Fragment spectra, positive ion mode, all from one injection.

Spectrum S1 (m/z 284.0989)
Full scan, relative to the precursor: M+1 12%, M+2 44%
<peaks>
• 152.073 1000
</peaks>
Tentative composition C10H14N5O5+. This scan alone may not settle the call. Some main peaks are unassigned, so the spectrum may be mixed. Elutes at 11.6 min. CE 35.

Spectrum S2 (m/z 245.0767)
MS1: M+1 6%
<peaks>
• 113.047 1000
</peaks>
Composition C9H13N2O6+; not identified further. This scan alone may not settle the call. Confidence 0.93. Elutes at 11.7 min. CE 35.

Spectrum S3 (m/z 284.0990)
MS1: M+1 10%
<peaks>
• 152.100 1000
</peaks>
Tentative composition C10H14N5O5+. This scan alone may not settle the call. Some main peaks are unassigned, so the spectrum may be mixed. Elutes at 11.7 min. CE 35.

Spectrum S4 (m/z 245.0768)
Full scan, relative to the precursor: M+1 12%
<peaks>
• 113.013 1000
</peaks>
Composition C9H13N2O6+; not identified further. This scan alone may not settle the call. Some main peaks are unassigned, so the spectrum may be mixed. Elutes at 11.7 min. CE 35.

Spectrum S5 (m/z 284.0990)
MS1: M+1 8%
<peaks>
• 152.035 1000 [C7H6NO3+ (C3H8N4O2 lost)]
</peaks>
Tentative composition C10H14N5O5+. This scan alone may not settle the call. Confidence 0.88. Elutes at 11.7 min. CE 35.
Candidates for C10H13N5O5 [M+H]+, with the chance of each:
- Guanosine, Nc1nc2c(ncn2C2OC(CO)C(O)C2O)c(=O)[nH]1 (0.21)
- Crotonoside, Nc1nc(O)nc2c1ncn2C1OC(CO)C(O)C1O (0.03)
- none of these (0.76)

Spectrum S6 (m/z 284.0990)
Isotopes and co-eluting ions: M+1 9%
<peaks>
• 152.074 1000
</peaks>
Tentative composition C10H14N5O5+. This scan alone may not settle the call. Some main peaks are unassigned, so the spectrum may be mixed. Elutes at 11.8 min. CE 35.

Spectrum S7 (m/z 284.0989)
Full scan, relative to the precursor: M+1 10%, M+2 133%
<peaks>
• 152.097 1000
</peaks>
Tentative composition C10H14N5O5+. This scan alone may not settle the call. Some main peaks are unassigned, so the spectrum may be mixed. Elutes at 11.8 min. CE 35.

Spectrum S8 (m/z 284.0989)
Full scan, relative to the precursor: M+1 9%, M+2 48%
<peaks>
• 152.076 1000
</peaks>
Tentative composition C10H14N5O5+. This scan alone may not settle the call. Some main peaks are unassigned, so the spectrum may be mixed. Elutes at 11.8 min. CE 35.

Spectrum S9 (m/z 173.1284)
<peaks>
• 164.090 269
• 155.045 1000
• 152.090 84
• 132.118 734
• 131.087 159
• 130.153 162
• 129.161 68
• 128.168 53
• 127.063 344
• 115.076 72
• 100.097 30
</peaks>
Tentative composition C8H17N2O2+. Another ion of the same compound would help confirm this. Some main peaks are unassigned, so the spectrum may be mixed. Elutes at 11.9 min. CE 35.

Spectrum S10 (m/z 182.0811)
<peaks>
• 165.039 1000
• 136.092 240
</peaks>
Composition C9H12NO3+; not identified further. This scan alone may not settle the call. Some main peaks are unassigned, so the spectrum may be mixed. Elutes at 12.0 min. CE 35.

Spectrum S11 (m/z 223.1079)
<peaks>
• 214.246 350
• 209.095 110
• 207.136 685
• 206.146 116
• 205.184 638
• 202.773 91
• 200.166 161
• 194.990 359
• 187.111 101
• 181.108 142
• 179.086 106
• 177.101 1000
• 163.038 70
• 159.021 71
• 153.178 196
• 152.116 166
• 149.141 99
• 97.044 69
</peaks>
Tentative composition C11H15N2O3+. Another ion of the same compound would help confirm this. Some main peaks are unassigned, so the spectrum may be mixed. Elutes at 12.0 min. CE 35.

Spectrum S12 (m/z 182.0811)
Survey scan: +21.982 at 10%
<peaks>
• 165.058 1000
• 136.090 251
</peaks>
Composition C9H12NO3+; not identified further. This scan alone may not settle the call. Elutes at 12.1 min. CE 35.

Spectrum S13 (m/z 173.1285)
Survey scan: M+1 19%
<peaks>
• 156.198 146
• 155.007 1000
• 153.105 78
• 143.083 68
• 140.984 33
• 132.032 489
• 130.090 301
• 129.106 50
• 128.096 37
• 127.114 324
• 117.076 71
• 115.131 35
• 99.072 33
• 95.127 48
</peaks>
Tentative composition C8H17N2O2+. Another ion of the same compound would help confirm this. Some main peaks are unassigned, so the spectrum may be mixed. Elutes at 12.4 min. CE 35.

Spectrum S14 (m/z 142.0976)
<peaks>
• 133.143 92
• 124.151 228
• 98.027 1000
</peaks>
Tentative composition C6H12N3O+. This scan alone may not settle the call. Some main peaks are unassigned, so the spectrum may be mixed. Elutes at 13.0 min. CE 35.

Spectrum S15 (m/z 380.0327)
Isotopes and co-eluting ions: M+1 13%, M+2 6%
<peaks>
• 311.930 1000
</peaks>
Likely inorganic or metal-containing ion. This scan alone may not settle the call. Confidence 0.78. Elutes at 13.4 min. CE 35.

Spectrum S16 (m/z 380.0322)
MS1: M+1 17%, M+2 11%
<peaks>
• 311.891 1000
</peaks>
Likely inorganic or metal-containing ion. This scan alone may not settle the call. Confidence 0.78. Elutes at 13.4 min. CE 35.

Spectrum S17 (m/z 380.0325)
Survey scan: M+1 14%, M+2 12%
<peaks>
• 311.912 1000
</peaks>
Likely inorganic or metal-containing ion. This scan alone may not settle the call. Confidence 0.78. Elutes at 13.4 min. CE 35.

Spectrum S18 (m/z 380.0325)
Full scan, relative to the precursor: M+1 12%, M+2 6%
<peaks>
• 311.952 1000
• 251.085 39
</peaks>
Likely inorganic or metal-containing ion. This scan alone may not settle the call. Confidence 0.78. Elutes at 13.4 min. CE 35.

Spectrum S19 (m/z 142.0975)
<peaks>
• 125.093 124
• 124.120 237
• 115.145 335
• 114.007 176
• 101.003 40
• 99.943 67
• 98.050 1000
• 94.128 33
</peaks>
Tentative composition C6H12N3O+. This scan alone may not settle the call. Some main peaks are unassigned, so the spectrum may be mixed. Elutes at 13.5 min. CE 35.

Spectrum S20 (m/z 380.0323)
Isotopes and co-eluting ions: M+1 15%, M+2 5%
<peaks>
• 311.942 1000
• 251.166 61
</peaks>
Likely inorganic or metal-containing ion. This scan alone may not settle the call. Confidence 0.78. Elutes at 13.5 min. CE 35.

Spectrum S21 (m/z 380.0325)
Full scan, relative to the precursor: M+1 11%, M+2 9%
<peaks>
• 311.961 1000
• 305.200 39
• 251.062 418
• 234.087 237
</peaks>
Likely inorganic or metal-containing ion. This scan alone may not settle the call. Confidence 0.78. Elutes at 13.7 min. CE 35.

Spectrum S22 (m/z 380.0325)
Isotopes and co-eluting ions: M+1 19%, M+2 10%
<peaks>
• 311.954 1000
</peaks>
Likely inorganic or metal-containing ion. This scan alone may not settle the call. Confidence 0.78. Elutes at 13.8 min. CE 35.

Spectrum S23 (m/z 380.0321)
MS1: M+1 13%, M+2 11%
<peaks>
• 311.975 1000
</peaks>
Likely inorganic or metal-containing ion. This scan alone may not settle the call. Confidence 0.78. Elutes at 13.9 min. CE 35.

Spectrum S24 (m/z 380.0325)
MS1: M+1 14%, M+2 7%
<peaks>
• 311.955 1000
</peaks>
Likely inorganic or metal-containing ion. This scan alone may not settle the call. Confidence 0.78. Elutes at 13.9 min. CE 35.

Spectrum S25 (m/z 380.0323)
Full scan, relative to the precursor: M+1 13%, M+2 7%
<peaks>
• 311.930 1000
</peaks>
Likely inorganic or metal-containing ion. This scan alone may not settle the call. Confidence 0.78. Elutes at 13.9 min. CE 35.

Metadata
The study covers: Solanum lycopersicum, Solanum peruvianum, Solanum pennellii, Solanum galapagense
Mass spectrometer: LTQ-FT (Thermo Fisher Scientific)
Sample: organism: Solanum pennellii; cultivar: LA0716; tissue: fruit
Study: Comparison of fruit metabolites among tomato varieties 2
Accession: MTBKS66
